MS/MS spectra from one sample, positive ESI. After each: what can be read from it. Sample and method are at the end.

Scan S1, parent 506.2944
**large, >10%** 86.0989 143.1185 [C7H15N2O+] 171.1146 228.1354 [C10H18N3O3+] 279.1730 313.2127 [C16H29N2O4+ (loss of C9H11N3O2)] 313.2269 [C20H29N2O+ (loss of C5H11N3O5)] 341.2102 [C22H29O3+ (loss of C3H11N5O3)] 341.2262 375.1891 [C20H27N2O5+ (loss of C5H13N3O)]
Assignment: C25H40N5O6+; most likely C25H39N5O6 as [M+H]+. No structure assigned. A better scan would help confirm this. Retention time: 854 s.

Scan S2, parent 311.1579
**large, >10%** 137.0517 166.0855 [C9H12NO2+ (loss of C6H11NO3)] 194.0792 207.0307 311.1568 [precursor]
**small, <10%** 55.0587 79.0572 112.0390 [C5H6NO2+ (loss of C10H17NO3)] 166.0504 [C8H8NO3+ (loss of C7H15NO2)] 296.1463
Assignment: Best ion formula, uncertain: C15H23N2O5+. The call may need more than this one scan. Retention time: 857 s.

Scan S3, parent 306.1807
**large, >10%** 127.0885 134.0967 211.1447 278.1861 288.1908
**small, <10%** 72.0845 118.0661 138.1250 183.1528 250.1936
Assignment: Neutral losses: CO to 278.1861. Low-mass fragments fit 134.0967 C9H12N+, 118.0661 C8H8N+. Ranked ion formulas (unconfirmed): C16H24N3O3+, score 0.48. Retention time: 854 s.

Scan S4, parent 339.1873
**large, >10%** 178.1022 226.1049 [C9H17NNaO4+ (loss of C6H11NO)] 321.1657 339.1886 [precursor]
**small, <10%** 86.0981 152.1129 191.0128 215.0754 275.1272 321.1316
Assignment: C15H28N2NaO5+; most likely C15H28N2O5 as [M+Na]+. No structure assigned. Class: Carboxylic acids and derivatives. Another ion of the same compound would help confirm this. Retention time: 855 s.

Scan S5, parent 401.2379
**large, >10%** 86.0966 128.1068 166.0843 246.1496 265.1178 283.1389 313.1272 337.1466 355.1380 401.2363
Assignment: Low-mass fragments fit 86.0966 C5H12N+. Retention time: 856 s.

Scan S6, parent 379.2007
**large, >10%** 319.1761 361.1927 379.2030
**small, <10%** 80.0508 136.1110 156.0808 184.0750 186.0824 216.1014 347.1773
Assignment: Neutral losses: H2O to 361.1927, CH4O to 347.1773. Low-mass fragments fit 156.0808 C11H10N+. Retention time: 854 s.

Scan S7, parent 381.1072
**large, >10%** 171.0557 [C10H7N2O+] 207.1119 241.0513 [C14H9O4+ (loss of C6H8N2O2)] 255.0597 [C10H11N2O6+ (loss of C10H6)] 267.0733 [C12H13NO6+•] 295.0730 [C16H11N2O4+ (loss of C4H6O2)] 320.0640 335.1036 [C19H15N2O4+ (loss of CH2O2)] 363.0858 363.1004 [C20H15N2O5+ (loss of H2O)]
Assignment: Best ion formula, uncertain: C20H17N2O6+. Retention time: 855 s.
Candidates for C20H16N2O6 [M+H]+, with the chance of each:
  O=C1c2ccc(-c3ccc4c(c3)C(=O)N(CCO)C4=O)cc2C(=O)N1CCO: 0.10
  other: 0.90

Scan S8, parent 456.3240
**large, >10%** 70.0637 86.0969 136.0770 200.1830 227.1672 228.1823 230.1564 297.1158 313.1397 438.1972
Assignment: Best ion formula, uncertain: C23H43N4O5+. What was isolated is the M+1 isotope of that ion. Retention time: 857 s.

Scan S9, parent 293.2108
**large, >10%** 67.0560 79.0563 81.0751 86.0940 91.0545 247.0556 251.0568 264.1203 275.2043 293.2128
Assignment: Low-mass fragments fit 91.0545 C7H7+. Possible markers: 91.0545 (benzyl or tropylium). Retention time: 859 s.

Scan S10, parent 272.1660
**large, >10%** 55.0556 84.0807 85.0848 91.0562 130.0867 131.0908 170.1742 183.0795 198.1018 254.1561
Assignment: Neutral losses: H2O to 254.1561. Low-mass fragments fit 84.0807 C5H10N+. Possible markers: 84.0807 (lysine or pipecolate immonium). Retention time: 856 s.

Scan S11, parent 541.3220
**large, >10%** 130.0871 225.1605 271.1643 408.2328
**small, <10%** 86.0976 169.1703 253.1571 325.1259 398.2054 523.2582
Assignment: Possibly a dimer of the ion at 271.1643. Low-mass fragments fit 169.1703 C10H21N2+, 130.0871 C6H12NO2+, 86.0976 C5H12N+. Retention time: 858 s.

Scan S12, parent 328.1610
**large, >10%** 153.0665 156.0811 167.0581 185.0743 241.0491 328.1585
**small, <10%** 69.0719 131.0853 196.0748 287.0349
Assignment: Low-mass fragments fit 131.0853 C10H11+. Retention time: 854 s.

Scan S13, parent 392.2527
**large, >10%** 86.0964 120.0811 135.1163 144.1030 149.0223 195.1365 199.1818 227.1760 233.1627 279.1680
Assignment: Low-mass fragments fit 144.1030 C7H14NO2+, 135.1163 C10H15+, 120.0811 C8H10N+, 86.0964 C5H12N+. Possible markers: 120.0811 (phenylalanine immonium), 86.0964 (leucine or isoleucine immonium). Retention time: 858 s.

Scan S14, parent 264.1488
**large, >10%** 167.0728 [C12H9N+•] 180.0817 [C13H10N+ (loss of C4H8N2)] 195.0937 234.1020 [C15H12N3+ (loss of C2H6)] 236.1180 [C15H14N3+ (loss of C2H4)] 264.1486 [precursor]
**small, <10%** 154.0662 [C11H8N+ (loss of C6H10N2)] 168.0849 219.0863 248.1210
Assignment: Best ion formula, uncertain: C17H18N3+. A better scan would help confirm this. Retention time: 859 s.

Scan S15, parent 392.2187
**large, >10%** 86.0969 [C5H12N+] 120.0807 [C8H10N+] 137.0587 144.1000 149.0237 [C8H5O3+] 150.0248 199.1771 221.1270 233.1644 [C14H21N2O+ (loss of C6H9NO4)] 279.1626 [C19H21NO+•]
Assignment: Best ion formula, uncertain: C20H30N3O5+. A better scan would help confirm this. Retention time: 856 s.

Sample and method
Source given for the study: vinegar
Acquired on: Agilent 5977B,  TripleTOF5600
Sample metadata: material: commercial vinegar
Project: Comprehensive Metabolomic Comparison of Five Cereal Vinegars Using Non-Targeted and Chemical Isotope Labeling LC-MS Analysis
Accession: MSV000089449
